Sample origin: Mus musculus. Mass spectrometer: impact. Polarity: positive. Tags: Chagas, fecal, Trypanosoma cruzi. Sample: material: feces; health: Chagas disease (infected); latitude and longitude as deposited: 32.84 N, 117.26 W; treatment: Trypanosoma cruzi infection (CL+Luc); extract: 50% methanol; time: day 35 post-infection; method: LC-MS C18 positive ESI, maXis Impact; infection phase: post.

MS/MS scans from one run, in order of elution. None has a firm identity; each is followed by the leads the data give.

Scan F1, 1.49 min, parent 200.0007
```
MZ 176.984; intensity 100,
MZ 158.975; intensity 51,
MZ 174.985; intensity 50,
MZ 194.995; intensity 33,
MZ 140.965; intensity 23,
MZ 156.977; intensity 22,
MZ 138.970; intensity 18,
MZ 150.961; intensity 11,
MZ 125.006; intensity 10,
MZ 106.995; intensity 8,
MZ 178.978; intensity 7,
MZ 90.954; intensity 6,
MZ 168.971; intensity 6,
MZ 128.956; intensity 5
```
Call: Reads as inorganic or metal-containing ion.

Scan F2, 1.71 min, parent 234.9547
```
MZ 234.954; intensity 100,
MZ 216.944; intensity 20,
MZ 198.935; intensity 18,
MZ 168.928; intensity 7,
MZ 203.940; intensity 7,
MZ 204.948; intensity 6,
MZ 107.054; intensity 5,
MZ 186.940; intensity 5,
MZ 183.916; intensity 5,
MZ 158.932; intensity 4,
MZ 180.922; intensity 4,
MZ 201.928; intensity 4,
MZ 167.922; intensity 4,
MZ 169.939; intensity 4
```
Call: Reads as inorganic or metal-containing ion.

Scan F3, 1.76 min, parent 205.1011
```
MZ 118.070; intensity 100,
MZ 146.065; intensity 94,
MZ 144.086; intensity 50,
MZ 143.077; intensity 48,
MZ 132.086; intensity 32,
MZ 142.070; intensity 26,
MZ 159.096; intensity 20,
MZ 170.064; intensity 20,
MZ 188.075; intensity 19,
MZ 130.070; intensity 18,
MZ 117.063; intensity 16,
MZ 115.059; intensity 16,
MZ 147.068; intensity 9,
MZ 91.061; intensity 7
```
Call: Ion C11H13N2O2+, likely [M+H]+ of C11H12N2O2; structure open. Much of the strong signal is not assigned to this ion.

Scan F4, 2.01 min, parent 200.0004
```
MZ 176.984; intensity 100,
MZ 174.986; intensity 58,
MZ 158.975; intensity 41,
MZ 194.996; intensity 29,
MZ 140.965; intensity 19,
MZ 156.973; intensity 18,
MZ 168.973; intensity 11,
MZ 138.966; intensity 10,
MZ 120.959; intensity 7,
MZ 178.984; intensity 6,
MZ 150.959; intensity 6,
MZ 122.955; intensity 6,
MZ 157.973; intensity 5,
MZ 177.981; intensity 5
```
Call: Reads as inorganic or metal-containing ion.

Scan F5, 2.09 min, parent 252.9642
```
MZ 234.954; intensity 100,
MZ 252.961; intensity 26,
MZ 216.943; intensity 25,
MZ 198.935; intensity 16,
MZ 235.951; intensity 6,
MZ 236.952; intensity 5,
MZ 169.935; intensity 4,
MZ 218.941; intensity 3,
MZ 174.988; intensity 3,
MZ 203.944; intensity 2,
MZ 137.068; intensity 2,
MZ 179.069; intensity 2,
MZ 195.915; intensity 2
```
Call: Reads as inorganic or metal-containing ion.

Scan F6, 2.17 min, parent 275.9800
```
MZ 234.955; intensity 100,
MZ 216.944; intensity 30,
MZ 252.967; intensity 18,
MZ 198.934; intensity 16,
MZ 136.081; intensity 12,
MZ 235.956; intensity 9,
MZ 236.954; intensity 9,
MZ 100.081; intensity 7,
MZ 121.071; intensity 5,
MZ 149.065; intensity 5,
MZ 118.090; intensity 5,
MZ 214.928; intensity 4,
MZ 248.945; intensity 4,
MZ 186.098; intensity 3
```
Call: Reads as inorganic or metal-containing ion.

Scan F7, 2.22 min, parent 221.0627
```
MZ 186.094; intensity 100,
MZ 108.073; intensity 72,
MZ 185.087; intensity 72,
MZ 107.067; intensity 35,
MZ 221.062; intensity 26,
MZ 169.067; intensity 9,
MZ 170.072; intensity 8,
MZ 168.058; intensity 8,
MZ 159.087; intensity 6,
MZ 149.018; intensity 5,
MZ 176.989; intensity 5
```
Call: Tentative composition C9H15Cl2N2+. This scan alone may not settle the call. Much of the strong signal is not assigned to this ion.

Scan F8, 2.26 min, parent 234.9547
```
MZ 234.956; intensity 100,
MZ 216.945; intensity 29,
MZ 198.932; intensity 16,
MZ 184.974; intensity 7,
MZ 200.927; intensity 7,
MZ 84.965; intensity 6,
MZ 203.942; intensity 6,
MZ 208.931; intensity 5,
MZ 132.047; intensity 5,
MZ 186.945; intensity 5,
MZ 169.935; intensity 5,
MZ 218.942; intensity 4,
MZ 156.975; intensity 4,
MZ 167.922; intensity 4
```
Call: Reads as inorganic or metal-containing ion. This scan alone may not settle the call.

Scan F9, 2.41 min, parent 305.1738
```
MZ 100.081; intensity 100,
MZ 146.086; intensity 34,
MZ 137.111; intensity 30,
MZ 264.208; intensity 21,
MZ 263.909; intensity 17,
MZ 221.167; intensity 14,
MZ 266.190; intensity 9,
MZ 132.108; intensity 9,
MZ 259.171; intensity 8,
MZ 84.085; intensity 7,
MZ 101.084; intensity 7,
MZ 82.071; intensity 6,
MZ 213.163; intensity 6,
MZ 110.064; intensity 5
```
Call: Tentative composition C13H25N2O6+. This scan alone may not settle the call. Much of the strong signal is not assigned to this ion.

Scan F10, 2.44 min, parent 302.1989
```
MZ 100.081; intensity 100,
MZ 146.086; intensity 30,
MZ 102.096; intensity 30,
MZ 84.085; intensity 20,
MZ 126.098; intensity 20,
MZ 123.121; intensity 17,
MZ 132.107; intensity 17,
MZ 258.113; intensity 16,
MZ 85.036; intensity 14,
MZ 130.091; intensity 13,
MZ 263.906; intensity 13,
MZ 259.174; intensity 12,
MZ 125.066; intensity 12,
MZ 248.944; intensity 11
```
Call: Tentative composition C15H28NO5+. Much of the strong signal is not assigned to this ion.

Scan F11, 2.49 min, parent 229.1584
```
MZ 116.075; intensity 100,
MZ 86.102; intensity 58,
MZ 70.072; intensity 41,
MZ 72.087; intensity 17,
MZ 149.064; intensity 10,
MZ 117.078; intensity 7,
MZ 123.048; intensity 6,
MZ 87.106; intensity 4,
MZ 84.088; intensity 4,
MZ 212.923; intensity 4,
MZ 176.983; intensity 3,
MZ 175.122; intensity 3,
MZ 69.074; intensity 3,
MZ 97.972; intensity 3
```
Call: Tentative composition C16H21O+. Possibly formed in the source. Much of the strong signal is not assigned to this ion.

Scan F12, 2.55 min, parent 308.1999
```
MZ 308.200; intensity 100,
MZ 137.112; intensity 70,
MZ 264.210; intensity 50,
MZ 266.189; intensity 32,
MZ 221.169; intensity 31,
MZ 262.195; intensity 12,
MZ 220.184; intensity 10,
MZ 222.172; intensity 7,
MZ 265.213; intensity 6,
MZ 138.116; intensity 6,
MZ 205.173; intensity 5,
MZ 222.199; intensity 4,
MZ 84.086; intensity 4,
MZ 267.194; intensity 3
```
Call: Ion C16H26N3O3+, likely [M+H]+ of C16H25N3O3; structure open. This scan alone may not settle the call.
Peaks:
  262.195 C15H24N3O+
  264.210 C15H26N3O+
  266.189 C14H24N3O2+
  308.200 C16H26N3O3+ (precursor)

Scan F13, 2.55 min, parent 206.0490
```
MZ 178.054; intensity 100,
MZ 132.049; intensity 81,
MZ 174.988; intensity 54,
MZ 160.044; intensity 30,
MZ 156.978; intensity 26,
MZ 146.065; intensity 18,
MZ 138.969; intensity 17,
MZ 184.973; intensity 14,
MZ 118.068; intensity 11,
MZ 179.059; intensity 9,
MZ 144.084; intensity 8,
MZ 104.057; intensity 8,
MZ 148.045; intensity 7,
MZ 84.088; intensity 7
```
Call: Tentative composition C7H12NO4S+. This scan alone may not settle the call.
Peaks:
  118.068 C5H12NS+
  132.049 C5H10NOS+
  148.045 C5H10NO2S+
  160.044 C6H10NO2S+
  178.054 C6H12NO3S+

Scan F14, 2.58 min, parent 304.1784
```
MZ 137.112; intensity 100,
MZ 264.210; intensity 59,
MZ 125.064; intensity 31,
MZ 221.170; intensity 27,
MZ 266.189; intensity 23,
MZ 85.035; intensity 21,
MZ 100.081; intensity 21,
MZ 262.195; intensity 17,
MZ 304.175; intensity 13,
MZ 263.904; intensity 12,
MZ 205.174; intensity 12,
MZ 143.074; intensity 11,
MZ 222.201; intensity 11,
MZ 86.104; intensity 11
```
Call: Tentative composition C14H26NO6+. This scan alone may not settle the call. Much of the strong signal is not assigned to this ion.

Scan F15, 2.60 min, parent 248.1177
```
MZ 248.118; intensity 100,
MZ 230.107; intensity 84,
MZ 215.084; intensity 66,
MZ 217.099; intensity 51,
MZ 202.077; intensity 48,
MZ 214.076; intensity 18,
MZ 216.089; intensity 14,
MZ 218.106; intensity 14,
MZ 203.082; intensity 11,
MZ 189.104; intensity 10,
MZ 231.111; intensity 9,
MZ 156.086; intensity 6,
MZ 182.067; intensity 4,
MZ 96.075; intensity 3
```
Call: Formula candidates: C10H19ClN3O2+ 0.15. Precursor loses H2O to 230.107, CH2O to 218.106, C2H6O to 202.077.
